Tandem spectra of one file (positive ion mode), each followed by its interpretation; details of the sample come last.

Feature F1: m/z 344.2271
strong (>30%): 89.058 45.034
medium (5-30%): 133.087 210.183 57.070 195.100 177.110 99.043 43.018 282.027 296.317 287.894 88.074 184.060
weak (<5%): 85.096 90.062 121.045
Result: Small ions: 57.070 C4H9+, 45.034 C2H5O+, 43.018 C2H3O+. No formula scored well. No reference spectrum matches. RT 79.0 min.

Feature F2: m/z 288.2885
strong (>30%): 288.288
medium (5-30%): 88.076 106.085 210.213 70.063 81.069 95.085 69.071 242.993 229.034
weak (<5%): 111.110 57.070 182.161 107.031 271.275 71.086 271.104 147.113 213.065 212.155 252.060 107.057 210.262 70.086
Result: Ion formula probably C17H38NO2+. RT 79.6 min.

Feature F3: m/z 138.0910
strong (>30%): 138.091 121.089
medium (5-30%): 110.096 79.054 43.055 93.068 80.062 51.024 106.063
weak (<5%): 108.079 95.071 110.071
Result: C8H12NO+; most likely C8H11NO as [M+H]+. No structure assigned. Estimated probability 0.71. RT 79.3 min.
Possible structures (probability): 2,4,6-Trimethylpyridine 1-oxide, Cc1cc(C)[n+]([O-])c(C)c1 as [M+H]+: 0.25; 1-hydroxy-2,4,5-trimethylpyridin-1-ium, Cc1cc(C)[n+](O)cc1C as [M]+: 0.13; 1-hydroxy-2,3,6-trimethylpyridin-1-ium, Cc1ccc(C)[n+](O)c1C as [M]+: 0.09; 1-hydroxy-2,3,4-trimethylpyridin-1-ium, Cc1cc[n+](O)c(C)c1C as [M]+: 0.07; 2,3,5-trimethyl-1-oxidopyridin-1-ium, Cc1cc(C)c(C)[n+]([O-])c1 as [M+H]+: 0.04; none of these: 0.42
Peak assignments: m/z 138.091 C8H12NO+ (precursor); m/z 121.089 C8H11N+•; m/z 110.096 C7H12N+; m/z 79.054 C6H7+; m/z 43.055 C3H7+

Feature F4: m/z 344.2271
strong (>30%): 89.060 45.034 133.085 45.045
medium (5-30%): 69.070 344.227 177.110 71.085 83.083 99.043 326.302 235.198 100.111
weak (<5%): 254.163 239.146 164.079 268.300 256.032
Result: Small ions: 89.060 C4H9O2+, 71.085 C5H11+, 69.070 C5H9+, 45.034 C2H5O+. No formula scored well. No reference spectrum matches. RT 79.6 min.

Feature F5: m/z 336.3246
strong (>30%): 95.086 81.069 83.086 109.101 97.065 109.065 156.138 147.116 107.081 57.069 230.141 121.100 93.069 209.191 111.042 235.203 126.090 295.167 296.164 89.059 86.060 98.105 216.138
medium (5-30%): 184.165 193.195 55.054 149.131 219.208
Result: Ion formula probably C22H42NO+. Estimated probability 0.80. RT 79.1 min.
Peak assignments: m/z 193.195 C14H25+; m/z 156.138 C9H18NO+; m/z 147.116 C11H15+; m/z 126.090 C7H12NO+; m/z 121.100 C9H13+; m/z 109.101 C8H13+; m/z 109.065 C7H9O+; m/z 97.065 C6H9O+; m/z 95.086 C7H11+; m/z 93.069 C7H9+; m/z 86.060 C4H8NO+; m/z 83.086 C6H11+; m/z 81.069 C6H9+; m/z 57.069 C4H9+; m/z 55.054 C4H7+

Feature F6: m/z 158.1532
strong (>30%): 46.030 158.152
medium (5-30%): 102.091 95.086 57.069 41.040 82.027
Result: Ion formula probably C9H20NO+. The call may need more than this one scan. RT 79.9 min.

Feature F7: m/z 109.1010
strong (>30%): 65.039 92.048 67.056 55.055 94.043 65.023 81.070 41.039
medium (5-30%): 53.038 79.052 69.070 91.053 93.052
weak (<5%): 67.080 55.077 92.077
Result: Ion formula probably C8H13+. The call may need more than this one scan. Estimated probability 0.73. RT 79.5 min.
Peak assignments: m/z 81.070 C6H9+; m/z 69.070 C5H9+; m/z 65.039 C5H5+; m/z 55.055 C4H7+; m/z 53.038 C4H5+; m/z 41.039 C3H5+

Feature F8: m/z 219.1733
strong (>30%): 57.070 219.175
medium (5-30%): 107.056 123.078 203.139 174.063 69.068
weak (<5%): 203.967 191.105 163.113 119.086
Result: Ion formula probably C15H23O+. The call may need more than this one scan. Estimated probability 0.74. RT 79.5 min.
Possible structures for C15H22O [M+H]+ (probability): 3,5-Di-tert-butylbenzaldehyde, CC(C)(C)c1cc(C=O)cc(C(C)(C)C)c1: 0.27; none of these: 0.73
Peak assignments: m/z 219.175 C15H23O+ (precursor); m/z 57.070 C4H9+

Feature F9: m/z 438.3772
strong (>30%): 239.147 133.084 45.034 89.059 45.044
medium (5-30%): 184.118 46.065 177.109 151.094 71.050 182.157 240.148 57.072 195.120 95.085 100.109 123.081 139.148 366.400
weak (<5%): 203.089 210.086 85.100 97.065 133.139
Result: Small ions: 139.148 C10H19+, 95.085 C7H11+, 89.059 C4H9O2+, 46.065 C2H8N+, 45.034 C2H5O+. No formula scored well. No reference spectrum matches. RT 79.3 min.

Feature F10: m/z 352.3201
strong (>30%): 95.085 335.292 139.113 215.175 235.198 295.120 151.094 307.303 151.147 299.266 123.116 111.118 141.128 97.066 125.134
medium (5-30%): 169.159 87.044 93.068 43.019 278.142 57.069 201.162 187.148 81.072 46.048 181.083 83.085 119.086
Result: Ion formula C22H42NO2+; adduct and structure open. RT 78.9 min.

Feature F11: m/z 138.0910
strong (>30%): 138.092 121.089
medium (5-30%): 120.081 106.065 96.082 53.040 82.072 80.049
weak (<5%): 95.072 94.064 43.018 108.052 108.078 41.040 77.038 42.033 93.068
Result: Ion formula C8H12NO+; adduct and structure open. This scan alone may not settle the call. RT 79.9 min.

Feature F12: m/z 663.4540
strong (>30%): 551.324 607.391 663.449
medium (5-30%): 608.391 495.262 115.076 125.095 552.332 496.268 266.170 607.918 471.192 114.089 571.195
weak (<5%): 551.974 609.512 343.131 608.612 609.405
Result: Likely Tris(2,4-di-tert-butylphenyl)phosphate, CC(C)(C)c1ccc(OP(=O)(Oc2ccc(C(C)(C)C)cc2C(C)(C)C)Oc2ccc(C(C)(C)C)cc2C(C)(C)C)c(C(C)(C)C)c1 or a close isomer (C42H63O4P, [M+H]+). Class: Organic phosphoric acids and derivatives. Estimated probability 0.80. RT 79.4 min.
Possible structures for C42H63O4P [M+H]+ (probability): Tris(2,4-di-tert-butylphenyl)phosphate, CC(C)(C)c1ccc(OP(=O)(Oc2ccc(C(C)(C)C)cc2C(C)(C)C)Oc2ccc(C(C)(C)C)cc2C(C)(C)C)c(C(C)(C)C)c1: 0.43; none of these: 0.57
Peak assignments: m/z 663.449 C42H64O4P+ (precursor); m/z 607.391 C38H56O4P+; m/z 552.332 C34H49O4P+•; m/z 551.324 C34H48O4P+; m/z 125.095 C8H13O+

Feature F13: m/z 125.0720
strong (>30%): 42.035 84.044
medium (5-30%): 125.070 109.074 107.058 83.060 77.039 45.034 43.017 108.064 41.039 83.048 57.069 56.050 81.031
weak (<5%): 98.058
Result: Ion formula probably C6H9N2O+. Estimated probability 0.75. RT 79.1 min.
Peak assignments: m/z 125.070 C6H9N2O+ (precursor); m/z 84.044 C4H6NO+; m/z 83.060 C4H7N2+; m/z 57.069 C4H9+; m/z 56.050 C3H6N+; m/z 45.034 C2H5O+; m/z 43.017 C2H3O+; m/z 42.035 C2H4N+; m/z 41.039 C3H5+

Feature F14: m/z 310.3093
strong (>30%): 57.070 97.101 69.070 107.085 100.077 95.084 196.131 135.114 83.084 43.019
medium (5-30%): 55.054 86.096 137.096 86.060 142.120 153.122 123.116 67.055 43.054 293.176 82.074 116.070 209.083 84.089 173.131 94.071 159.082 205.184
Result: Ion formula probably C20H40NO+. RT 79.0 min.

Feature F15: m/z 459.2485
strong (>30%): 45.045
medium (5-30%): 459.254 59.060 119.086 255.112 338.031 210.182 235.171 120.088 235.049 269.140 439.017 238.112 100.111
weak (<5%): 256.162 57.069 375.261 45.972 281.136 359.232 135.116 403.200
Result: Small ions: 119.086 C9H11+, 100.111 C6H14N+, 59.060 C2H7N2+. No formula scored well. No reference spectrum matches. RT 79.4 min.

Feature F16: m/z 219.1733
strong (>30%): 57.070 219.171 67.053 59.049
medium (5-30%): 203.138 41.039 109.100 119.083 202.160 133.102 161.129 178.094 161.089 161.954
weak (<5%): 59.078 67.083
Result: Ion formula probably C15H23O+. Estimated probability 0.81. RT 78.9 min.
Peak assignments: m/z 133.102 C10H13+; m/z 109.100 C8H13+; m/z 59.049 C3H7O+; m/z 57.070 C4H9+; m/z 41.039 C3H5+

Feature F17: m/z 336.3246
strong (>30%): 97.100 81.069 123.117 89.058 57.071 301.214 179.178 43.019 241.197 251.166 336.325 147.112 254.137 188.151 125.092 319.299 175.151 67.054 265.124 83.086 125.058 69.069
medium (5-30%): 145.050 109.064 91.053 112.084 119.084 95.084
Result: Ion formula probably C22H42NO+. RT 79.7 min.

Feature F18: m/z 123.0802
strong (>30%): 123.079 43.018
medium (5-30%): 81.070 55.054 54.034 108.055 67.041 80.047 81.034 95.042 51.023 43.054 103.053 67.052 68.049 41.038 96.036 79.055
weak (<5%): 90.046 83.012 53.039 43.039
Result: Ion formula C8H11O+; adduct and structure open. RT 79.0 min.

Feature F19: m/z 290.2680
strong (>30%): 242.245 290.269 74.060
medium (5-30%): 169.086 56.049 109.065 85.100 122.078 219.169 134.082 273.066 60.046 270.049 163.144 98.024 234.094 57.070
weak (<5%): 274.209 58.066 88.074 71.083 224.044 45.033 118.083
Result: Ion formula probably C16H36NO3+. This scan alone may not settle the call. RT 79.2 min.

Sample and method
Source: Homo sapiens
MS platform: 6545 Q-TOF LC/MS
Title: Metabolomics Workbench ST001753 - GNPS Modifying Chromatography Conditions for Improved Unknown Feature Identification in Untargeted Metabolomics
